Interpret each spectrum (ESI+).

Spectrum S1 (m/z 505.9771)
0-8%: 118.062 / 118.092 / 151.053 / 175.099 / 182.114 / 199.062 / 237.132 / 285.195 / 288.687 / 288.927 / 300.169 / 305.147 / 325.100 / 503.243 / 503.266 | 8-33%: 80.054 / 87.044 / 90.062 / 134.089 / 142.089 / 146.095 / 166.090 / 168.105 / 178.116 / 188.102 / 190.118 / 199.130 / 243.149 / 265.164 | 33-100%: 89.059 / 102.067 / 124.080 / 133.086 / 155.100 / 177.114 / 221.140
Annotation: Fragments with one fitting formula: 89.059 C4H9O2+, 87.044 C4H7O2+. Commonly read as 89.059 (polyethylene glycol unit), though other structures fit. No formula scored well. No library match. tR 227 s.

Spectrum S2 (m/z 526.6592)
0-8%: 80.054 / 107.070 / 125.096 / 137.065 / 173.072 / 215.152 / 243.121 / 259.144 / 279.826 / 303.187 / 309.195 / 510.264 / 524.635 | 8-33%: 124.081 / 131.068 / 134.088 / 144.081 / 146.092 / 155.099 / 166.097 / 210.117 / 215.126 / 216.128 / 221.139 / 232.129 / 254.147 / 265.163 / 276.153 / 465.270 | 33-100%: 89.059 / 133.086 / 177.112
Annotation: Fragments with one fitting formula: 166.097 C8H12N3O+, 144.081 C10H10N+, 125.096 C8H13O+, 107.070 C4H11O3+, 89.059 C4H9O2+. Commonly read as 89.059 (polyethylene glycol unit), though other structures fit. No formula scored well. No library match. tR 228 s.

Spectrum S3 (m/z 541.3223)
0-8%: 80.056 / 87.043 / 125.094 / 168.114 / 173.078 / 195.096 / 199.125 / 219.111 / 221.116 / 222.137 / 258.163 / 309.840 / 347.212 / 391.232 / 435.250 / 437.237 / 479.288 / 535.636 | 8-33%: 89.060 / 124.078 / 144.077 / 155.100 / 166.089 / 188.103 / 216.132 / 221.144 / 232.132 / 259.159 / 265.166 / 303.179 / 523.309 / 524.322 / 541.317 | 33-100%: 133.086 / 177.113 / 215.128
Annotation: Ion C25H49O12+, likely [M+H]+ of C25H48O12; structure open. This scan alone may not settle the call. tR 229 s.
Structure candidates for C25H48O12 [M+H]+, most likely first: O=C(O)CCCCCCCC(=O)OCCOCCOCCOCCOCCOCCOCCOCCO (in silico) 15%; not listed 85%
Fragment ions: 541.317: C25H49O12+ (precursor); 523.309: C25H47O11+ (H2O lost); 437.237: C20H37O10+; 391.232: C19H35O8+; 303.179: C15H27O6+; 221.116: C13H17O3+; 215.128: C11H19O4+; 89.060: C4H9O2+

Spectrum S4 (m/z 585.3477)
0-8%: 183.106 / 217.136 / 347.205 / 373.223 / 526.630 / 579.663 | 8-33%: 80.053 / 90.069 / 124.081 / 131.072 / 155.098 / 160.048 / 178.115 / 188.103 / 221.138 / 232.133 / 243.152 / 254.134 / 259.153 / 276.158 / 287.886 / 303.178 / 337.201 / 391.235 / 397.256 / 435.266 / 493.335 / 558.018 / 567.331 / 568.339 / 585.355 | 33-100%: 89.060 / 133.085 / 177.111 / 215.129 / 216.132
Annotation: Ion C27H53O13+, likely [M+H]+ of C27H52O13; structure open. This scan alone may not settle the call. tR 232 s.
Structure candidates for C27H52O13 [M+H]+, most likely first: C#CCOCCOCCOCCOCCOCCOCCOCCOCCOCCOCCOCCOCCO 35%; not listed 65%
Fragment ions: 493.335: C25H49O9+ (C2H4O4 lost); 347.205: C17H31O7+; 303.178: C15H27O6+; 259.153: C13H23O5+; 221.138: C10H21O5+; 177.111: C8H17O4+; 89.060: C4H9O2+

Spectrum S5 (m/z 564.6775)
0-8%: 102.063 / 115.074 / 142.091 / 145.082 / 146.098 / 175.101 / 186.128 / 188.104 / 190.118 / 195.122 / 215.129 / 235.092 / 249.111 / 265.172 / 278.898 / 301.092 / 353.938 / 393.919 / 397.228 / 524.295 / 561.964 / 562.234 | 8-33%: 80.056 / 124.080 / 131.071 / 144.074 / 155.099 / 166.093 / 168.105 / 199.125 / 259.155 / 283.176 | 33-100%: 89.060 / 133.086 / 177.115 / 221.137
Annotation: Fragments with one fitting formula: 131.071 C6H11O3+, 89.060 C4H9O2+. Commonly read as 89.060 (polyethylene glycol unit), though other structures fit. No formula scored well. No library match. tR 232 s.

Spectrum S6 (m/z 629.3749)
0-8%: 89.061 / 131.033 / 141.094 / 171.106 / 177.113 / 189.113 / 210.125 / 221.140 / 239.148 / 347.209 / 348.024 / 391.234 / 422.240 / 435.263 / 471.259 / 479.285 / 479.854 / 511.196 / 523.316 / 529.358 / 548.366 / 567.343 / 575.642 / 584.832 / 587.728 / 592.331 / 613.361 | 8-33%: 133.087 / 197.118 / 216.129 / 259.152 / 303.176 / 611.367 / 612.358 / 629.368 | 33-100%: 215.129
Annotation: Ion formula probably C29H57O14+. This scan alone may not settle the call. tR 233 s.
Structure candidates for C29H56O14 [M+H]+, most likely first: C#CCOCCOCCOCCOCCOCCOCCOCCOCCOCCOCCOCCOCCOCCO 29%; COC(=O)CCOCCOCCOCCOCCOCCOCCOCCOCCOCCOCCOC1CCCCO1 3%; not listed 68%
Fragment ions: 629.368: C29H57O14+ (precursor); 529.358: C25H53O11+; 479.285: C23H43O10+; 391.234: C19H35O8+; 259.152: C13H23O5+; 215.129: C11H19O4+; 189.113: C9H17O4+

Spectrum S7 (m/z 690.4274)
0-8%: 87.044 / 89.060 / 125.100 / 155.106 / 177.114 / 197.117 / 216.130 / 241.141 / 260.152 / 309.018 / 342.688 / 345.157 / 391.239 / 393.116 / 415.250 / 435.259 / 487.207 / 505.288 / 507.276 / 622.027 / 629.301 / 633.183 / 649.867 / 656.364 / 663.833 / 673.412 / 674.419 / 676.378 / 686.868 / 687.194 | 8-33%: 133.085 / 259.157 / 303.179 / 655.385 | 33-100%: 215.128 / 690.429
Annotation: Ion C31H64NO15+, likely [M+NH4]+ of C31H60O15; structure open. tR 237 s.
Structure candidates for C31H60O15 [M+NH4]+, most likely first: O=C(O)CCCCCCCC(=O)OCCOCCOCCOCCOCCOCCOCCOCCOCCOCCOCCO (in silico) 19%; not listed 81%
Fragment ions: 690.429: C31H64NO15+ (precursor); 655.385: C31H59O14+ (H2O + NH3 lost); 303.179: C15H27O6+; 259.157: C16H21NO2+•; 215.128: C11H19O4+; 87.044: C4H7O2+

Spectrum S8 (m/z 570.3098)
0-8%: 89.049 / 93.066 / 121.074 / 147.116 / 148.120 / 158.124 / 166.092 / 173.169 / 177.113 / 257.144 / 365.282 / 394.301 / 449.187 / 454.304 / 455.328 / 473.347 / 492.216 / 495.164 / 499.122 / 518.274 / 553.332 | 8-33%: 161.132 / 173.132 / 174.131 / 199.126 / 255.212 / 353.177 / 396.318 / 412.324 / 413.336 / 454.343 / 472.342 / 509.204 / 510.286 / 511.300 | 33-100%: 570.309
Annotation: The ion is C29H48NO8S+. This scan alone may not settle the call. tR 237 s.

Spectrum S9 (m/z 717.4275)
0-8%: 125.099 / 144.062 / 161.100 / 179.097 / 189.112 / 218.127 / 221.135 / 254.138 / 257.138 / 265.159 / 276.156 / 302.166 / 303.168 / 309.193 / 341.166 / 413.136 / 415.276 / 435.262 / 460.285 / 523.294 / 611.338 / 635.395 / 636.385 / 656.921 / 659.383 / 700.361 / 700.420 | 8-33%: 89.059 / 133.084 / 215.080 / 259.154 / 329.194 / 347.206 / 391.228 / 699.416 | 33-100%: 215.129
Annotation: Ion formula probably C33H65O16+. tR 238 s.
Structure candidates for C33H64O16 [M+H]+, most likely first: CC=C(C)C(=O)OCCOCCOCCOCCOCCOCCOCCOCCOCCOCCOCCOCCOCCOCCO 5%; C#CCOCCOCCOCCOCCOCCOCCOCCOCCOCCOCCOCCOCCOCCOCCOCCO 4%; CC(C)=CC(=O)OCCOCCOCCOCCOCCOCCOCCOCCOCCOCCOCCOCCOCCOCCO 3%; not listed 88%
Fragment ions: 699.416: C33H63O15+ (H2O lost); 635.395: C32H59O12+ (CH6O4 lost); 391.228: C26H31O3+; 347.206: C17H31O7+; 329.194: C17H29O6+; 265.159: C19H21O+; 259.154: C13H23O5+; 215.129: C11H19O4+; 189.112: C9H17O4+; 89.059: C4H9O2+

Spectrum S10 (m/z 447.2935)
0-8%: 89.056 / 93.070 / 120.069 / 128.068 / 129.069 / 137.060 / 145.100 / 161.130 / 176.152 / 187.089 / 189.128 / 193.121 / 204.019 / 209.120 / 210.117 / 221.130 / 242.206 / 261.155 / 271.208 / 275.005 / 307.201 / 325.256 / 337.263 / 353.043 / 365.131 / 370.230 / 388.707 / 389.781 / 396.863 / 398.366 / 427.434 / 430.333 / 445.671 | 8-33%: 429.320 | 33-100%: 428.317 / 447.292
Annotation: Ion formula probably C21H44NaO8+. Another ion of the same compound would help confirm this. tR 241 s.

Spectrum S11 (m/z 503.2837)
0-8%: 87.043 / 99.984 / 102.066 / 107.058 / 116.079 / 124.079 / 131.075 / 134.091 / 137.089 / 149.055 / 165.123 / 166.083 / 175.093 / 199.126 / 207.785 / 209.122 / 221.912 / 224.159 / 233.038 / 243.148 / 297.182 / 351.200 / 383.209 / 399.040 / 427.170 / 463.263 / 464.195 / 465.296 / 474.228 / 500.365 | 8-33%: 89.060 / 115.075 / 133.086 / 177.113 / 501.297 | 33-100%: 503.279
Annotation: Ion formula probably C23H44NaO10+. Another ion of the same compound would help confirm this. tR 241 s.

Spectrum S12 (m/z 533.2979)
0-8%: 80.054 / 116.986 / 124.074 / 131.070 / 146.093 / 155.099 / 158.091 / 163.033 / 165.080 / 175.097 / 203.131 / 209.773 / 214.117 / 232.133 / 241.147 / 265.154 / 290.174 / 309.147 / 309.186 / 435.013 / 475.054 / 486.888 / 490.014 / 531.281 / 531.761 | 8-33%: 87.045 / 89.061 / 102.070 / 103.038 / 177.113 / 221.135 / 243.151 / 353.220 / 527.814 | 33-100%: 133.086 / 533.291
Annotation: Ion formula probably C26H45O11+. This scan alone may not settle the call. tR 242 s.

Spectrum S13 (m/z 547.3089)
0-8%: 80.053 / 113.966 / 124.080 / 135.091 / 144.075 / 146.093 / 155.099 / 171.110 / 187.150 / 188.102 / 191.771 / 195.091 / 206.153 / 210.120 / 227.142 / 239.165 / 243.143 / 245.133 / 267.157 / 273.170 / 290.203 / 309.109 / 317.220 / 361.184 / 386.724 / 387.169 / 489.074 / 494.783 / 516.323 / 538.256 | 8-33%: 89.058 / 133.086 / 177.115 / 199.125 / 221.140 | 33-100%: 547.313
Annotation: Ion formula probably C27H47O11+. This scan alone may not settle the call. tR 243 s.

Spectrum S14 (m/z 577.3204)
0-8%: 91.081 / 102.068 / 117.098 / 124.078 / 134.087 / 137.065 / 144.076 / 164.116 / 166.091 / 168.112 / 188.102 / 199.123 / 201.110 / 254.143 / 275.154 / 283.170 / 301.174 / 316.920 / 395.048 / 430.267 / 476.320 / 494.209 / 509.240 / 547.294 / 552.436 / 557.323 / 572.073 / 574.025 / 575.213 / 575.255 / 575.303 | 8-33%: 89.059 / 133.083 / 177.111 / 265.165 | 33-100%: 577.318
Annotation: Ion formula probably C28H49O12+. This scan alone may not settle the call. tR 243 s.

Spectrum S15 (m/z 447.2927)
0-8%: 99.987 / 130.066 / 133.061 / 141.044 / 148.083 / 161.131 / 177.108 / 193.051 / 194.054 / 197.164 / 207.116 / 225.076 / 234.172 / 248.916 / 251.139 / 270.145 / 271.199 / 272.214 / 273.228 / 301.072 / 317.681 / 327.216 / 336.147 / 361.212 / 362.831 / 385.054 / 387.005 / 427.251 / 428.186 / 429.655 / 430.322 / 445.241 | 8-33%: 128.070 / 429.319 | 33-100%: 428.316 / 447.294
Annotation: Ion formula probably C21H44NaO8+. Another ion of the same compound would help confirm this. tR 243 s.

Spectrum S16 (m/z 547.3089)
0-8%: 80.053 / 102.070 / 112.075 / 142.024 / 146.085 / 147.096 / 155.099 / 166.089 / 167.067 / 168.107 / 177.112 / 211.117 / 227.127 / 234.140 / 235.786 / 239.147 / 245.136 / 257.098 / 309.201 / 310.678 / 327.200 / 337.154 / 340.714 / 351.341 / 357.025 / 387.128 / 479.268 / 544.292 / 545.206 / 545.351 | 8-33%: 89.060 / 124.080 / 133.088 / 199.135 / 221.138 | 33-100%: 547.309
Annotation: Ion formula probably C27H47O11+. This scan alone may not settle the call. tR 244 s.

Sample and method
Organism: Homo sapiens
Acquired on: maXis
Study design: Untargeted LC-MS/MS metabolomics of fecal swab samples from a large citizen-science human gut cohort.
Material: feces
Clinical group: healthy
Extract: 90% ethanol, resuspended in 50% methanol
Data set: AmericanGut3K dataset
Keywords: Fecal
